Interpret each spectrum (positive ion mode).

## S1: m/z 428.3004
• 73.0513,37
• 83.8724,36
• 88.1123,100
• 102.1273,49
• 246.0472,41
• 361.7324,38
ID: Tentative composition C23H42NO6+. The spectrum may be mixed. RT = 477 s Energy setting: 30.
Peak formulas, by exact mass: 88.1123 C5H14N+; 102.1273 C6H16N+
Structure candidates for C23H38O6 [M+NH4]+, most likely first: ornoprostil, CCCCC(C)CC(O)C=CC1C(O)CC(=O)C1CC(=O)CCCCC(=O)OC 0.26; something else 0.74

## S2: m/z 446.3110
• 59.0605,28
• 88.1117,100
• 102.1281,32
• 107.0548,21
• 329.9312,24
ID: By mass alone: 88.1117 C5H14N+, 59.0605 C2H7N2+. The spectrum may be mixed. RT = 481 s Energy setting: 30.

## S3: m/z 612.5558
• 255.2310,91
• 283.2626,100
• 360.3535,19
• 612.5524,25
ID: Tentative composition C37H74NO5+. RT = 481 s Energy setting: 30.
Peak formulas, by exact mass: 255.2310 C16H31O2+; 283.2626 C18H35O2+; 612.5524 C37H74NO5+ precursor

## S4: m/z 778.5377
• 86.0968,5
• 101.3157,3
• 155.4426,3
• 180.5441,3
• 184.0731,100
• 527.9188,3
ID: Likely formula C44H76NO8P ([M+H]+, ion C44H77NO8P+). Likely class: Glycerophospholipids. RT = 485 s Energy setting: 30.
Peak formulas, by exact mass: 86.0968 C5H12N+; 184.0731 C5H15NO4P+

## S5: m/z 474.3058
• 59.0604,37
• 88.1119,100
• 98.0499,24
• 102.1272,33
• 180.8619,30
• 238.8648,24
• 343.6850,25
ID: By mass alone: 102.1272 C6H16N+, 88.1119 C5H14N+, 59.0604 C2H7N2+. The spectrum may be mixed. RT = 502 s Energy setting: 30.

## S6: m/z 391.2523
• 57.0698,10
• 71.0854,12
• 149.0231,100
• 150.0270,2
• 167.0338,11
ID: By mass alone: 71.0854 C5H11+, 57.0698 C4H9+. The spectrum may be mixed. RT = 522 s Energy setting: 30.

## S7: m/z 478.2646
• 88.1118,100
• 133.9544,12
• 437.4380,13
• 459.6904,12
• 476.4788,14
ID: By mass alone: 88.1118 C5H14N+. The spectrum may be mixed. RT = 527 s Energy setting: 30.

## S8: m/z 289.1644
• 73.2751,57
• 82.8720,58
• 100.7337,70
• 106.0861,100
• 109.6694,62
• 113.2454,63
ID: Tentative composition C14H25O6+. Another ion of the same compound would help confirm this. Much of the strong signal is not assigned to this ion. The spectrum may be mixed. RT = 530 s Energy setting: 30.

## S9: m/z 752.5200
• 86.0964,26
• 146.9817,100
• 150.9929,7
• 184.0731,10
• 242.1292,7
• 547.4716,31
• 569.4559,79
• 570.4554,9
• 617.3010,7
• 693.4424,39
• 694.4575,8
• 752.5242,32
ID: Likely formula C40H76NO8P ([M+Na]+, ion C40H76NNaO8P+). Likely class: Glycerophospholipids. RT = 537 s Energy setting: 30.
Peak formulas, by exact mass: 86.0964 C5H12N+; 146.9817 C2H5NaO4P+; 547.4716 C35H63O4+; 569.4559 C37H61O4+ loss of C3H15NNaO4P; 752.5242 C40H76NNaO8P+ precursor

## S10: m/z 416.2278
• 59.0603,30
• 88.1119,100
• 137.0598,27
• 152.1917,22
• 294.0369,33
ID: By mass alone: 137.0598 C8H9O2+, 88.1119 C5H14N+, 59.0603 C2H7N2+. The spectrum may be mixed. RT = 540 s Energy setting: 30.

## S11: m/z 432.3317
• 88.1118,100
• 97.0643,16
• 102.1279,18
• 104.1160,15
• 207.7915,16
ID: Tentative composition C23H46NO6+. The spectrum may be mixed. RT = 548 s Energy setting: 30.
Peak formulas, by exact mass: 88.1118 C5H14N+; 97.0643 C6H9O+; 102.1279 C6H16N+

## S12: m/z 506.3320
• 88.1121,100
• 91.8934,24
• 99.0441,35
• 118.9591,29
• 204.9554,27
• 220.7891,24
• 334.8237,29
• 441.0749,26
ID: By mass alone: 99.0441 C5H7O2+, 88.1121 C5H14N+. Ranked ion formulas (unconfirmed): C25H48NO9+ (score 0.32, explains 34%). The spectrum may be mixed. RT = 557 s Energy setting: 30.

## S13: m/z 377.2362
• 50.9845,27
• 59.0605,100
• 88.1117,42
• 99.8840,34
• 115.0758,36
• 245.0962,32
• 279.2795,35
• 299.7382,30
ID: Tentative composition C18H34NO7+. What was isolated is the M+1 isotope of that ion. The spectrum may be mixed. RT = 559 s Energy setting: 30.

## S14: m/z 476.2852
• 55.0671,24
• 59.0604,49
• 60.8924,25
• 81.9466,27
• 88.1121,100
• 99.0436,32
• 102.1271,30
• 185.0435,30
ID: By mass alone: 102.1271 C6H16N+, 99.0436 C5H7O2+, 88.1121 C5H14N+, 59.0604 C2H7N2+. The spectrum may be mixed. RT = 560 s Energy setting: 30.

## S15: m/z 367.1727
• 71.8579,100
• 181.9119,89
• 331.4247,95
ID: Tentative composition C17H28NaO7+. Another ion of the same compound would help confirm this. Much of the strong signal is not assigned to this ion. The spectrum may be mixed. RT = 565 s Energy setting: 30.

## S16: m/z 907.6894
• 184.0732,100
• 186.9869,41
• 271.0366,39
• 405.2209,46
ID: A weak lead: PC 44:6, C52H92NO8P, [M+NH4]+. RT = 572 s Energy setting: 30.
Peak formulas, by exact mass: 184.0732 C5H15NO4P+; 271.0366 C11H12O6P+; 405.2209 C30H29O+

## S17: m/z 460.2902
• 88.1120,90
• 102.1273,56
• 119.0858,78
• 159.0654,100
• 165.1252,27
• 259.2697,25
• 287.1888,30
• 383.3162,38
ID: By mass alone: 102.1273 C6H16N+, 88.1120 C5H14N+. The spectrum may be mixed. RT = 592 s Energy setting: 30.

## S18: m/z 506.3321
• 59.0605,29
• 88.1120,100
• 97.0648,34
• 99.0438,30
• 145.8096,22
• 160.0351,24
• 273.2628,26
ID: By mass alone: 99.0438 C5H7O2+, 97.0648 C6H9O+, 88.1120 C5H14N+, 59.0605 C2H7N2+. The spectrum may be mixed. RT = 592 s Energy setting: 30.

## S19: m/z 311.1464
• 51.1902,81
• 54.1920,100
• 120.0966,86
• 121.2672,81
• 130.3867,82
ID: Tentative composition C14H24NaO6+. Another ion of the same compound would help confirm this. Much of the strong signal is not assigned to this ion. The spectrum may be mixed. RT = 592 s Energy setting: 30.

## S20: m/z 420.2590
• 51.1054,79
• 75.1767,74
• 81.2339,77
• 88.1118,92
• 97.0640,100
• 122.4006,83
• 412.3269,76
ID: Tentative composition C20H38NO8+. Much of the strong signal is not assigned to this ion. RT = 596 s Energy setting: 30.

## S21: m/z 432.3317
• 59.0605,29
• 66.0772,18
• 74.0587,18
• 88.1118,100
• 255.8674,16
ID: By mass alone: 88.1118 C5H14N+, 59.0605 C2H7N2+. The spectrum may be mixed. RT = 598 s Energy setting: 30.

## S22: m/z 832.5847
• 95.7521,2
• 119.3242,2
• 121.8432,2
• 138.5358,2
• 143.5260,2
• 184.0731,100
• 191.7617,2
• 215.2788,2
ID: Likely formula C48H82NO8P ([M+H]+, ion C48H83NO8P+). Likely class: Glycerophospholipids. This scan alone may not settle the call. RT = 608 s Energy setting: 30.
Peak formulas, by exact mass: 184.0731 C5H15NO4P+

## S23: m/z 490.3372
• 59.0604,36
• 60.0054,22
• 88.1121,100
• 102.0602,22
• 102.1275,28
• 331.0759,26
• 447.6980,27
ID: By mass alone: 102.1275 C6H16N+, 88.1121 C5H14N+, 59.0604 C2H7N2+. The spectrum may be mixed. RT = 622 s Energy setting: 30.

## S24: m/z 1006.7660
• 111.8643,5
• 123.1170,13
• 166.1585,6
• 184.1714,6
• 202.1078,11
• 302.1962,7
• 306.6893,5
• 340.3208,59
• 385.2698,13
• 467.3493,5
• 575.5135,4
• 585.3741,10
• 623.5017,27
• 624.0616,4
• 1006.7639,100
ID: By mass alone: 166.1585 C11H20N+, 123.1170 C9H15+. RT = 623 s Energy setting: 30.

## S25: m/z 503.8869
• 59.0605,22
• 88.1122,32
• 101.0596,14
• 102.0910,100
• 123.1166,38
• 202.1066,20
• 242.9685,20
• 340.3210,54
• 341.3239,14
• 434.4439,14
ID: By mass alone: 123.1166 C9H15+, 102.0910 C5H12NO+, 101.0596 C5H9O2+, 88.1122 C5H14N+, 59.0605 C2H7N2+. The spectrum may be mixed. RT = 626 s Energy setting: 30.

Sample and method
Organism or sample type: Caenorhabditis elegans
Mass spectrometer: Thermo Orbitrap ID-X Tribrid
Method: positive mode lipidomics, C18
Material: whole worms (day 1 adults)
Genotype: osm-8(dr170) mutant
Medium: NGM plates with OP50, 51 mM NaCl
Time: day 1 adult
Sample: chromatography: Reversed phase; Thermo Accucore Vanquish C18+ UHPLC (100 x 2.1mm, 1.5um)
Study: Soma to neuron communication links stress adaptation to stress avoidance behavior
